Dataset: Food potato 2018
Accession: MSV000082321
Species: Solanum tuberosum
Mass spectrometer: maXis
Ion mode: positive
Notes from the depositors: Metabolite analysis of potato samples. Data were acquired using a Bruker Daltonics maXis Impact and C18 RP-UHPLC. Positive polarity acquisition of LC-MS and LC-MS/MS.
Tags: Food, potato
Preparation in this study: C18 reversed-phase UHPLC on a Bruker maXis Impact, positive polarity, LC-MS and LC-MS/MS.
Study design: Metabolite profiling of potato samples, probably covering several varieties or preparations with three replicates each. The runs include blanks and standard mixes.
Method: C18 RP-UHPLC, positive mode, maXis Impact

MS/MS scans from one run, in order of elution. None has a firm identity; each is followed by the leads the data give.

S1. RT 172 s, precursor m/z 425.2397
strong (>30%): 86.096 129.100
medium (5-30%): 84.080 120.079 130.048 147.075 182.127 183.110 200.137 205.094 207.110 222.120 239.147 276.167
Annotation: Low-mass fragments fit 147.075 C5H11N2O3+, 86.096 C5H12N+, 84.080 C5H10N+. Often a marker: 86.096 (leucine or isoleucine immonium), 84.080 (lysine or pipecolate immonium); isomers are possible.

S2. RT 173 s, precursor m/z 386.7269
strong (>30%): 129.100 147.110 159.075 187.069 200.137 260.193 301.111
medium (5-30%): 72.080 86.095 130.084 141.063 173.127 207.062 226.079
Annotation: Low-mass fragments fit 147.110 C6H15N2O2+, 86.095 C5H12N+, 72.080 C4H10N+. Often a marker: 86.095 (leucine or isoleucine immonium); isomers are possible.

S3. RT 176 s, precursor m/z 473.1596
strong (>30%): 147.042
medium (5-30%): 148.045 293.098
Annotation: Likely formula C21H28O12 ([M+H]+, ion C21H29O12+). Much of the strong signal is not assigned to this ion.

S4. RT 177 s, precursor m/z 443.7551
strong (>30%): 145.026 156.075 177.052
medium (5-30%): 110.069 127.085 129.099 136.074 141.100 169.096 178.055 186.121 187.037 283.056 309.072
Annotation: Not annotated.

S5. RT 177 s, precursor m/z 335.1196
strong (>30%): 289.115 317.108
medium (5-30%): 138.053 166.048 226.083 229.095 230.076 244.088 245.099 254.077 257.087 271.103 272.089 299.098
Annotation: Mass differences fit H2O to 317.108, 2 H2O to 299.098, CH2O2 to 289.115, CH2O2 + H2O to 271.103. Ranked ion formulas (unconfirmed): C16H19N2O6+ (95% of fragment height). The first would be C16H18N2O6 as [M+H]+. Under C16H19N2O6+: main product ions: 317.108 C16H17N2O5+, 299.098 C16H15N2O4+, 289.115 C15H17N2O4+, 272.089 C15H14NO4+, 229.095 C13H13N2O2+, 226.083 C14H12NO2+, 166.048 C8H8NO3+, 138.053 C7H8NO2+.

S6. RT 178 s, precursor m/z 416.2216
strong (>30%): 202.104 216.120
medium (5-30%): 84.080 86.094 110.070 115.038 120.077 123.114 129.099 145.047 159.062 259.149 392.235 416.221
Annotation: Ion formula probably C20H34NO8+. A better scan would help confirm this. Much of the strong signal is not assigned to this ion.

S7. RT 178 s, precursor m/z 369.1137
strong (>30%): 145.026 177.053 [C10H9O3+ loss of C7H12O6]
medium (5-30%): 84.079 86.095 110.070 117.033 [C8H5O+] 120.078 129.100 149.057 163.036 175.034 178.053 191.068 [C11H11O3+ loss of C6H10O6] 207.062 [C11H11O4+ loss of C6H10O5]
Annotation: Likely formula C17H20O9 ([M+H]+, ion C17H21O9+). Class: Cinnamic acids and derivatives. A better scan would help confirm this. (p = 0.86).
Possible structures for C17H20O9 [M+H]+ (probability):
0.30 Methyl chlorogenate, COC(=O)C1(O)CC(O)C(O)C(OC(=O)C=Cc2ccc(O)c(O)c2)C1
0.09 Methyl-4-O-caffeoylquinate, COC(=O)C1(O)CC(O)C(OC(=O)C=Cc2ccc(O)c(O)c2)C(O)C1
0.05 3-O-caffeoyl-1-methylquinic acid, COC1(C(=O)O)CC(O)C(O)C(OC(=O)C=Cc2ccc(O)c(O)c2)C1
0.03 COC1(C(=O)O)CC(O)C(OC(=O)C=Cc2ccc(O)c(O)c2)C(O)C1
0.03 COC1(C(=O)O)CCC(OC(=O)C=Cc2ccc(O)c(O)c2)C(O)C1O
0.50 none of these

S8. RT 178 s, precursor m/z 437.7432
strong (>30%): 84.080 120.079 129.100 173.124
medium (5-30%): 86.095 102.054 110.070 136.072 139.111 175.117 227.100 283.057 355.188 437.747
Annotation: Low-mass fragments fit 102.054 C4H8NO2+, 86.095 C5H12N+, 84.080 C5H10N+. Often a marker: 86.095 (leucine or isoleucine immonium), 84.080 (lysine or pipecolate immonium); isomers are possible.

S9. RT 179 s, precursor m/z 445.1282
strong (>30%): 177.052 [C10H9O3+]
medium (5-30%): 129.100 136.072 145.026 178.055 201.120
weak (<5%): 86.095
Annotation: Likely formula C19H24O12 ([M+H]+, ion C19H25O12+). Class: Organooxygen compounds. A better scan would help confirm this. (p = 0.89)

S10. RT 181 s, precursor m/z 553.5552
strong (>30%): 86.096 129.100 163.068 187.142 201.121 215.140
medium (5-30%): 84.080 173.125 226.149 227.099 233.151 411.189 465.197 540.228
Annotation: Low-mass fragments fit 86.096 C5H12N+, 84.080 C5H10N+. Often a marker: 86.096 (leucine or isoleucine immonium); isomers are possible.

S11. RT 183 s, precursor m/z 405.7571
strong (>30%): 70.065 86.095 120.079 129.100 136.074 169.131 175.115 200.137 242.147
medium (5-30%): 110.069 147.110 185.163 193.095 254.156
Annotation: Low-mass fragments fit 86.095 C5H12N+, 70.065 C4H8N+. Often a marker: 86.095 (leucine or isoleucine immonium), 70.065 (proline immonium); isomers are possible.

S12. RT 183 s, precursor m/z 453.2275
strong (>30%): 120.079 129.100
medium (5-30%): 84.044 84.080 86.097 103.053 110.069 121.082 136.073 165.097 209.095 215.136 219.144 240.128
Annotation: Low-mass fragments fit 86.097 C5H12N+, 84.080 C5H10N+. Often a marker: 84.080 (lysine or pipecolate immonium); isomers are possible.

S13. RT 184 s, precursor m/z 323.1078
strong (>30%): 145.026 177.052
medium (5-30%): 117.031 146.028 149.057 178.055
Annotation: Ion formula probably C16H19O7+. A better scan would help confirm this. Much of the strong signal is not assigned to this ion.

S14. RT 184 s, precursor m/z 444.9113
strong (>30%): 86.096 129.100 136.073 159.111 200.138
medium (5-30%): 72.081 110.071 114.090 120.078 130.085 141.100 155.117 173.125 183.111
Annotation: Low-mass fragments fit 86.096 C5H12N+, 72.081 C4H10N+. Often a marker: 86.096 (leucine or isoleucine immonium); isomers are possible.

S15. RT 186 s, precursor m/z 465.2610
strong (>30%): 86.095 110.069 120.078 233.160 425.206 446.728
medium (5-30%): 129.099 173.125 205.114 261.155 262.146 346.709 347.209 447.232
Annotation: Low-mass fragments fit 86.095 C5H12N+. Often a marker: 86.095 (leucine or isoleucine immonium); isomers are possible.

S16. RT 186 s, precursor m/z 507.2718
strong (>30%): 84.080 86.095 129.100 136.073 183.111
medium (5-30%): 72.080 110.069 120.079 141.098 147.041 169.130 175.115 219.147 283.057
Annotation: Low-mass fragments fit 86.095 C5H12N+, 84.080 C5H10N+, 72.080 C4H10N+. Often a marker: 86.095 (leucine or isoleucine immonium), 84.080 (lysine or pipecolate immonium); isomers are possible.

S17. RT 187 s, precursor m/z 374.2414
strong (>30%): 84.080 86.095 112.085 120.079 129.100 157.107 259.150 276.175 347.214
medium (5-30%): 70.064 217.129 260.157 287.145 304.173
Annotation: Low-mass fragments fit 86.095 C5H12N+, 84.080 C5H10N+, 70.064 C4H8N+. Often a marker: 86.095 (leucine or isoleucine immonium), 84.080 (lysine or pipecolate immonium), 70.064 (proline immonium); isomers are possible.

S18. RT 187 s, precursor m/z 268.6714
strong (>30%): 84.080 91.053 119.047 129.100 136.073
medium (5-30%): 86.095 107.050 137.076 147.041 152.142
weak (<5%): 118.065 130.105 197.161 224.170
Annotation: No annotation.

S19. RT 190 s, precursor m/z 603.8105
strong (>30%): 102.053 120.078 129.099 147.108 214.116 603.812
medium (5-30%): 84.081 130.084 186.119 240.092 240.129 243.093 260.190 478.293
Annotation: Low-mass fragments fit 84.081 C5H10N+. Often a marker: 84.081 (lysine or pipecolate immonium); isomers are possible.

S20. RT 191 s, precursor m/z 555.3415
strong (>30%): 213.156 230.110
medium (5-30%): 86.095 [C5H12N+] 110.069 [C5H8N3+] 120.079 129.100 133.058 185.162 213.084 231.111 343.192 [C10H27N6O7+]
Annotation: Likely formula C26H46N6O7 ([M+H]+, ion C26H47N6O7+). Class: Polypeptides. (p = 0.87)

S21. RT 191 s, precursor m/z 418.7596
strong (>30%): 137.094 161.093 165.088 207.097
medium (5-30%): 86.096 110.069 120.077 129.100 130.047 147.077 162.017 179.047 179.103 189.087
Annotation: Low-mass fragments fit 86.096 C5H12N+. Often a marker: 86.096 (leucine or isoleucine immonium); isomers are possible.

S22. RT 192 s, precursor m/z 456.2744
strong (>30%): 70.065 [C4H8N+] 86.095 [C5H12N+] 136.074 183.146 184.105 195.072 [C4H11N4O5+] 211.140 [C6H19N4O4+] 212.099 220.142 [C12H18N3O+] 221.124 [C7H17N4O4+] 266.146 308.157 325.179 422.221
Annotation: Likely formula C21H37N5O6 ([M+H]+, ion C21H38N5O6+). A better scan would help confirm this. (p = 0.73)

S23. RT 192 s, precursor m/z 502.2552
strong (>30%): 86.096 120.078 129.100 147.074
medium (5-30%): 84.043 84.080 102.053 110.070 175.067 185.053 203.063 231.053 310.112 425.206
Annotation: Low-mass fragments fit 147.074 C5H11N2O3+, 102.053 C4H8NO2+, 86.096 C5H12N+, 84.080 C5H10N+. Often a marker: 86.096 (leucine or isoleucine immonium), 84.080 (lysine or pipecolate immonium); isomers are possible.

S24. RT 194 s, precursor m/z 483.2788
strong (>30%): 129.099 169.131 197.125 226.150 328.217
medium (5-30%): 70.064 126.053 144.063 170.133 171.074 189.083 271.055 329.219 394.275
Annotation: Low-mass fragments fit 70.064 C4H8N+. Often a marker: 70.064 (proline immonium); isomers are possible.

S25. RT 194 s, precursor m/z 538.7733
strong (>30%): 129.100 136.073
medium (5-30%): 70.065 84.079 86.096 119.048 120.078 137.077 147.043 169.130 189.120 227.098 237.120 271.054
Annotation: Low-mass fragments fit 86.096 C5H12N+, 84.079 C5H10N+, 70.065 C4H8N+. Often a marker: 86.096 (leucine or isoleucine immonium); isomers are possible.

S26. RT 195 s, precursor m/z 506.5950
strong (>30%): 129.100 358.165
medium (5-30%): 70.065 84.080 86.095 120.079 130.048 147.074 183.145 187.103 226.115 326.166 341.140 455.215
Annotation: Low-mass fragments fit 86.095 C5H12N+, 84.080 C5H10N+, 70.065 C4H8N+. Often a marker: 86.095 (leucine or isoleucine immonium), 84.080 (lysine or pipecolate immonium); isomers are possible.

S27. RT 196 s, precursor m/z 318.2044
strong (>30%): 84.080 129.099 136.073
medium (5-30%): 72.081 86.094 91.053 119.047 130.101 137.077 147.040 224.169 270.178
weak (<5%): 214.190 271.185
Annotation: Low-mass fragments fit 86.094 C5H12N+, 84.080 C5H10N+, 72.081 C4H10N+. Often a marker: 84.080 (lysine or pipecolate immonium); isomers are possible.

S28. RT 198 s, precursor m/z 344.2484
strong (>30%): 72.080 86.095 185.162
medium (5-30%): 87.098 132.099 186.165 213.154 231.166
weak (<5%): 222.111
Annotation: Low-mass fragments fit 86.095 C5H12N+, 72.080 C4H10N+. Often a marker: 86.095 (leucine or isoleucine immonium); isomers are possible.

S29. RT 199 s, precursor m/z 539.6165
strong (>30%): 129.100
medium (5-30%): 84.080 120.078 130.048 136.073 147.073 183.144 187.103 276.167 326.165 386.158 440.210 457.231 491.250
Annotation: Low-mass fragments fit 84.080 C5H10N+. Often a marker: 84.080 (lysine or pipecolate immonium); isomers are possible.
